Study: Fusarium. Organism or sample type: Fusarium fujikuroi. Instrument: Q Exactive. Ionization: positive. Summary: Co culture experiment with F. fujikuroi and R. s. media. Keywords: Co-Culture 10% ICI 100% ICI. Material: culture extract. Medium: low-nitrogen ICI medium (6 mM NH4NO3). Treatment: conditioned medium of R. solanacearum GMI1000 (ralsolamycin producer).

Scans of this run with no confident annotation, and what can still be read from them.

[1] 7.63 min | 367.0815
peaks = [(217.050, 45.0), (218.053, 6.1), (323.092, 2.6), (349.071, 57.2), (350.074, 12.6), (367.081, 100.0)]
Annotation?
Mass differences fit H2O to 349.071. Candidate ion formulas, none certain: C20H15O7+ (75% of fragment height). Under C20H15O7+: peaks explained: 349.071 C20H13O6+, 323.092 C19H15O5+, 217.050 C12H9O4+.

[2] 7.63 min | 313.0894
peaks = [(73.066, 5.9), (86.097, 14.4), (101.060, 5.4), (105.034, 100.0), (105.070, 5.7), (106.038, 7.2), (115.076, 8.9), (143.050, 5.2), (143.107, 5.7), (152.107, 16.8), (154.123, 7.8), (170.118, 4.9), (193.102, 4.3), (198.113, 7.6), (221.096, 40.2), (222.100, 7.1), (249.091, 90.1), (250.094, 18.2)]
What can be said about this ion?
Low-mass fragments fit 143.107 C8H15O2+, 115.076 C6H11O2+, 105.070 C8H9+, 101.060 C5H9O2+, 86.097 C5H12N+, 73.066 C4H9O+.

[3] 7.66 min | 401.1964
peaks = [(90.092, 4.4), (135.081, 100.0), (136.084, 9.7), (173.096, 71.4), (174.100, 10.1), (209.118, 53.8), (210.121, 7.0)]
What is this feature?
Ion C23H29O6+, likely [M+H]+ of C23H28O6; structure open. Likely class: Benzene and substituted derivatives. Estimated probability 0.79.
Peak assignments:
135.081 = C9H11O+
173.096 = C12H13O+
209.118 = C12H17O3+

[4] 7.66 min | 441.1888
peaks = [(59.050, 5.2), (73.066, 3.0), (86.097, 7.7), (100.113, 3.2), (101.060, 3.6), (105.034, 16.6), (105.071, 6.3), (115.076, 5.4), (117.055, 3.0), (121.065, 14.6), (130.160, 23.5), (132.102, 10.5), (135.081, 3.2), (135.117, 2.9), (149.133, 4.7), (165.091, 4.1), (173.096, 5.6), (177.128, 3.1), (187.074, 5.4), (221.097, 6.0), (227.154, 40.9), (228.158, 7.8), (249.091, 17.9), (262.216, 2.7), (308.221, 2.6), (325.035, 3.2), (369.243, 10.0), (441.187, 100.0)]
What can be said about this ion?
Low-mass fragments fit 149.133 C11H17+, 135.117 C10H15+, 135.081 C9H11O+, 132.102 C6H14NO2+, 130.160 C8H20N+, 121.065 C8H9O+, 117.055 C5H9O3+, 115.076 C6H11O2+, 105.071 C8H9+, 101.060 C5H9O2+, 100.113 C6H14N+, 86.097 C5H12N+, 73.066 C4H9O+. Possible markers: 86.097 (leucine or isoleucine immonium).

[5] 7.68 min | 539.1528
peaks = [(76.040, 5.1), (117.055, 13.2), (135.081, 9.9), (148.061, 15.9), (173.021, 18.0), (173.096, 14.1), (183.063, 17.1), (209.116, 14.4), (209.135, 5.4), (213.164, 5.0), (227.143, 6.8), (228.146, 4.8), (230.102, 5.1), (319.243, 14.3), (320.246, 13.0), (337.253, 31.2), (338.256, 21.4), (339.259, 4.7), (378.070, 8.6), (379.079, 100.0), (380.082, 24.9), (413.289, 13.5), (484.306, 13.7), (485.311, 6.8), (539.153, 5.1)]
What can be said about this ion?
Ion C26H28NaO11+, likely [M+Na]+ of C26H28O11; structure open. Estimated probability 0.77.
Peak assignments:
117.055 = C5H9O3+
135.081 = C9H11O+
173.021 = C8H6NaO3+
173.096 = C12H13O+
183.063 = C7H12NaO4+
209.116 = C10H18NaO3+
213.164 = C16H21+
227.143 = C16H19O+
379.079 = C19H16NaO7+
539.153 = precursor

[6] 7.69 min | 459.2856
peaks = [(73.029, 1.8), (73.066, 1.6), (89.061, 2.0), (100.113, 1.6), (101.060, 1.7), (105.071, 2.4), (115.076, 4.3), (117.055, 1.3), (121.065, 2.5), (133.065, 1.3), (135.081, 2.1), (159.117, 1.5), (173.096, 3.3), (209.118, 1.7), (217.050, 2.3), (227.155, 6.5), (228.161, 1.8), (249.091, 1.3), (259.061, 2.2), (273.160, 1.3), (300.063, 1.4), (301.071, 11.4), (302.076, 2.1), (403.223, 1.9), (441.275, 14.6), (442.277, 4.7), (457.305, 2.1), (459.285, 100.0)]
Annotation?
Mass differences fit C4H8 to 403.223. Low-mass fragments fit 159.117 C12H15+, 135.081 C9H11O+, 121.065 C8H9O+, 117.055 C5H9O3+, 115.076 C6H11O2+, 105.071 C8H9+, 101.060 C5H9O2+, 100.113 C6H14N+, 89.061 C4H9O2+, 73.066 C4H9O+, 73.029 C3H5O2+.

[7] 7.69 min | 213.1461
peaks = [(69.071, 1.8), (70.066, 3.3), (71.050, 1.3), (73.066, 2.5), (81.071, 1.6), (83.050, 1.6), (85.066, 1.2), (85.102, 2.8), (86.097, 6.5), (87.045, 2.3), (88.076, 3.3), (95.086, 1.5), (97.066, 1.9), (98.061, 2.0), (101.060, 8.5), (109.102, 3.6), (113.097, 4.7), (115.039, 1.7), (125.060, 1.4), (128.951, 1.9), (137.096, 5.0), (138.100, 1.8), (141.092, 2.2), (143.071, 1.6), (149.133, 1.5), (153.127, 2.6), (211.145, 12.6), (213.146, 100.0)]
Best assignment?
Low-mass fragments fit 141.092 C8H13O2+, 137.096 C9H13O+, 85.102 C6H13+, 73.066 C4H9O+.

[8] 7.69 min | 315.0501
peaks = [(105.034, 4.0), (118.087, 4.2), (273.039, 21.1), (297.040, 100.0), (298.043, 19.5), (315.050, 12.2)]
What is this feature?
Mass differences fit H2O to 297.040, C2H2O to 273.039. Candidate ion formulas, none certain: C16H11O7+ (53% of fragment height). Top candidate: [M+H]+ of C16H10O7. Under C16H11O7+: fragment formulas: 297.040 C16H9O6+, 273.039 C14H9O6+, 105.034 C7H5O+.

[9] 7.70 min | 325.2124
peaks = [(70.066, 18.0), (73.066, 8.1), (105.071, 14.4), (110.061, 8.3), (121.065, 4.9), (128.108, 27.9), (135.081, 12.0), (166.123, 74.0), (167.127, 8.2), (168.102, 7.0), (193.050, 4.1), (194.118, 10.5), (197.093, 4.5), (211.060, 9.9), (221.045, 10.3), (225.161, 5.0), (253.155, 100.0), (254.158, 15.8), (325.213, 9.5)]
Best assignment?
Best ion formula, uncertain: C17H29N2O4+. Estimated probability 0.63.
Structure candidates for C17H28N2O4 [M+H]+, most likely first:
CCC(C)C(NC(=O)CN1CC2(CCCCC2)CC1=O)C(=O)O (in silico), p=0.08
CC(C)CC(NC(=O)CN1CC2(CCCCC2)CC1=O)C(=O)O (in silico), p=0.05
none of these, p=0.87
Peak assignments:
70.066 = C4H8N+
73.066 = C4H9O+
105.071 = C8H9+
110.061 = C6H8NO+
121.065 = C8H9O+
128.108 = C7H14NO+
135.081 = C9H11O+
166.123 = C10H16NO+
168.102 = C9H14NO2+
194.118 = C11H16NO2+
197.093 = C9H13N2O3+
225.161 = C12H21N2O2+
253.155 = C13H21N2O3+ loss of C4H8O
325.213 = precursor

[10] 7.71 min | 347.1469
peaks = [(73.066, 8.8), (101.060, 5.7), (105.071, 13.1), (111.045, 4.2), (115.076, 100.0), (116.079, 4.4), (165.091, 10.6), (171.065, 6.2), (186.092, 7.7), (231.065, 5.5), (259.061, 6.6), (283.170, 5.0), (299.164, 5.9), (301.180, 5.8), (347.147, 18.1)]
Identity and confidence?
Best ion formula, uncertain: C17H24NaO6+. Estimated probability 0.58.
Peak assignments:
73.066 = C4H9O+
101.060 = C5H9O2+
105.071 = C8H9+
111.045 = C6H7O2+
115.076 = C6H11O2+
165.091 = C10H13O2+
171.065 = C8H11O4+
347.147 = precursor

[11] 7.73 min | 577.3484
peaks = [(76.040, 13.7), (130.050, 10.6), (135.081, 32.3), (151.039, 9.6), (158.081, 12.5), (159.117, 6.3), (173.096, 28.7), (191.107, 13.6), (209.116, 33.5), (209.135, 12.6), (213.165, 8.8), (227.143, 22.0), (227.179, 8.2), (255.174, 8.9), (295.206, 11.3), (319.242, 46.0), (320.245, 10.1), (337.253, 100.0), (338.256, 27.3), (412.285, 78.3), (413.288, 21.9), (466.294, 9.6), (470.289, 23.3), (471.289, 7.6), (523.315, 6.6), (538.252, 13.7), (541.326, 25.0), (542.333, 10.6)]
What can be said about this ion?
Best ion formula, uncertain: C31H49N2O8+. Likely class: Steroids and steroid derivatives. Estimated probability 0.80.
Peak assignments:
76.040 = C2H6NO2+
130.050 = C5H8NO3+
135.081 = C9H11O+
151.039 = C8H7O3+
158.081 = C7H12NO3+
159.117 = C12H15+
173.096 = C12H13O+
191.107 = C12H15O2+
213.165 = C16H21+
227.143 = C16H19O+
255.174 = C18H23O+
295.206 = C21H27O+
319.242 = C24H31+
337.253 = C24H33O+
412.285 = C26H38NO3+
470.289 = C25H42O8+•
471.289 = C27H39N2O5+
541.326 = C31H45N2O6+ loss of 2 H2O

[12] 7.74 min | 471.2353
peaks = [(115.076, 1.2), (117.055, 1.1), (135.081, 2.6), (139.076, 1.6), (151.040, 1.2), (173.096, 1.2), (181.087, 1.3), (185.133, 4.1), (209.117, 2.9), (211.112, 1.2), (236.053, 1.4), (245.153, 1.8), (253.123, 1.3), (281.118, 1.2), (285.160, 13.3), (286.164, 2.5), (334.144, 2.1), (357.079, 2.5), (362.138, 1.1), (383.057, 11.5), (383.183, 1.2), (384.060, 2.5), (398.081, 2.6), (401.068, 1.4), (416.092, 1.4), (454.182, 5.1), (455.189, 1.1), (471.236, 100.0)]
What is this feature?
Composition C25H36NaO7+; not identified further. Another ion of the same compound would help confirm this.

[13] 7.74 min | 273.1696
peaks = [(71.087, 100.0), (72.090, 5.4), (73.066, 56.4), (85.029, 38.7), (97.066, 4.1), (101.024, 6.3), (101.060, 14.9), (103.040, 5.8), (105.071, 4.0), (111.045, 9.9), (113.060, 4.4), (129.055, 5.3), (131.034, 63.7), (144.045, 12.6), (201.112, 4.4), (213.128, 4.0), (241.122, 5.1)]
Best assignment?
Best ion formula, uncertain: C14H25O5+. Estimated probability 0.53.
Peak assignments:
71.087 = C5H11+
73.066 = C4H9O+
85.029 = C4H5O2+
97.066 = C6H9O+
101.024 = C4H5O3+
101.060 = C5H9O2+
103.040 = C4H7O3+
105.071 = C8H9+
111.045 = C6H7O2+
113.060 = C6H9O2+
129.055 = C6H9O3+
131.034 = C5H7O4+
201.112 = C10H17O4+ loss of C4H8O

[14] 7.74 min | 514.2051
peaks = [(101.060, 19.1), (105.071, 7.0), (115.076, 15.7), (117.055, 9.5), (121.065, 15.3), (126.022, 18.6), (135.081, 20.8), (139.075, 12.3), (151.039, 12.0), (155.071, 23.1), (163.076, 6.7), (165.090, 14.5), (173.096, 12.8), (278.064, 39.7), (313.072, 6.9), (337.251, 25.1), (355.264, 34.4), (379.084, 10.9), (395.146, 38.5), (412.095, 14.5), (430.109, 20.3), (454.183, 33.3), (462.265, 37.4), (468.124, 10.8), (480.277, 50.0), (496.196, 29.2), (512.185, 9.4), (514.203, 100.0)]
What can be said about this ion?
Mass differences fit H2O to 496.196. Low-mass fragments fit 155.071 C8H11O3+, 135.081 C9H11O+, 121.065 C8H9O+, 117.055 C5H9O3+, 115.076 C6H11O2+, 105.071 C8H9+, 101.060 C5H9O2+.

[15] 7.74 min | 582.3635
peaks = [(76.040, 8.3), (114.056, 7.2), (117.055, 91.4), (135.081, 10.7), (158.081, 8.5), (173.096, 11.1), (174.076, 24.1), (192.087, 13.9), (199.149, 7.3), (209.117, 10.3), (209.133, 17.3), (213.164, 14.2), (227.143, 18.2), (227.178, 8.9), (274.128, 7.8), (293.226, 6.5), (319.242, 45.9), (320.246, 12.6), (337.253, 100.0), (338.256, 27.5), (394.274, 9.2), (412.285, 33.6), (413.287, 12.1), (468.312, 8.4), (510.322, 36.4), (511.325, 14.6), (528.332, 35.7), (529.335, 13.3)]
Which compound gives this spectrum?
Best ion formula, uncertain: C31H52NO9+. Estimated probability 0.67.
Peak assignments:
76.040 = C2H6NO2+
114.056 = C5H8NO2+
117.055 = C5H9O3+
135.081 = C9H11O+
158.081 = C7H12NO3+
173.096 = C12H13O+
174.076 = C7H12NO4+
192.087 = C7H14NO5+
199.149 = C15H19+
209.117 = C12H17O3+
209.133 = C16H17+
213.164 = C16H21+
227.143 = C16H19O+
274.128 = C12H20NO6+
293.226 = C22H29+
319.242 = C24H31+
412.285 = C23H40O6+•
468.312 = C29H42NO4+
510.322 = C31H44NO5+ loss of H8O4
528.332 = C31H46NO6+ loss of 3 H2O

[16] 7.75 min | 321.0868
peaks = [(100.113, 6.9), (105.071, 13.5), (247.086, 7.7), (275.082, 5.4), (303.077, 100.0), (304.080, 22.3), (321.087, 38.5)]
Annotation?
Best ion formula, uncertain: C18H13N2O4+. Estimated probability 0.64.
Peak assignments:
247.086 = C16H11N2O+ loss of C2H2O3
275.082 = C17H11N2O2+ loss of CH2O2
303.077 = C18H11N2O3+ loss of H2O
321.087 = precursor

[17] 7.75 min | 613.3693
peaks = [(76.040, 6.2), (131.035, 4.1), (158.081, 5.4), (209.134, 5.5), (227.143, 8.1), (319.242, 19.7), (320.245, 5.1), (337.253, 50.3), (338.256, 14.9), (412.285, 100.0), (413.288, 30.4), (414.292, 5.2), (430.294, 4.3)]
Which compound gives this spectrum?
Candidate ion formulas, none certain: C31H53N2O10+ (91% of fragment height).

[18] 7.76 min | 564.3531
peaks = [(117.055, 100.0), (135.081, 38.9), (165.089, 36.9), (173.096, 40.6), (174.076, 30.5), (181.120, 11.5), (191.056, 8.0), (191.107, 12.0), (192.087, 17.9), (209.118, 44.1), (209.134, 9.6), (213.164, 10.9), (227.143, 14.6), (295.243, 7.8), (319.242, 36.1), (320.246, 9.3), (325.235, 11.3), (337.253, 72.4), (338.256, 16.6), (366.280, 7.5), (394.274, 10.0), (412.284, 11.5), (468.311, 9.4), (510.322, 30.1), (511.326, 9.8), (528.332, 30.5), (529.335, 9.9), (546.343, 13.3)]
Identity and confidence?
Mass differences fit H2O to 546.343, 2 H2O to 528.332, 3 H2O to 510.322. Low-mass fragments fit 135.081 C9H11O+, 117.055 C5H9O3+.

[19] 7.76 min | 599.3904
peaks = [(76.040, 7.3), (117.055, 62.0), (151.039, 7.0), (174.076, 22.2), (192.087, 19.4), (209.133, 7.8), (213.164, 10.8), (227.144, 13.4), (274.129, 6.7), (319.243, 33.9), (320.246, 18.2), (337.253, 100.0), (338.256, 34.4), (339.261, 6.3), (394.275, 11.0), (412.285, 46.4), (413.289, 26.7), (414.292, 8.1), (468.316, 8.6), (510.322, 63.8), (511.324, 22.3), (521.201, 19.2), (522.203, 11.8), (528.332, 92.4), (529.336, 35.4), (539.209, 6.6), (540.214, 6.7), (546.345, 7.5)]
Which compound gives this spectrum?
Low-mass fragments fit 117.055 C5H9O3+, 76.040 C2H6NO2+.
